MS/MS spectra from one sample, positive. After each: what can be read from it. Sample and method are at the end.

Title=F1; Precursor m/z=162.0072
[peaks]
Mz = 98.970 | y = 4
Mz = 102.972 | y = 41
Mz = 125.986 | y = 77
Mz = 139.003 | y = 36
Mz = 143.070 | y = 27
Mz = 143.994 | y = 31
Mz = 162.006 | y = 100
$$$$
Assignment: Reads as calcium adduct ion (CaC4H7N2ONa+). tR 1.3 min.

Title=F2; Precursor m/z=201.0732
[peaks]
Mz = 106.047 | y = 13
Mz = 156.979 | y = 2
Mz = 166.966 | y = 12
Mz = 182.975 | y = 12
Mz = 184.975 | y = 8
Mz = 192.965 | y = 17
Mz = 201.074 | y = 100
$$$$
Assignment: Reads as inorganic or metal-containing ion. A better scan would help confirm this. tR 1.4 min.

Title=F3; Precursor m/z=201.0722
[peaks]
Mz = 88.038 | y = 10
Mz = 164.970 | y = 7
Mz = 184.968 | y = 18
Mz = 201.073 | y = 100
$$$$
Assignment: Reads as inorganic or metal-containing ion. A better scan would help confirm this. tR 1.4 min.

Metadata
Instrument: maXis
Run type: blank
Method: C18 reverse phase, ESI positive, maXis
Data set: Shiseido skin samples
Tags: skin, beauty products
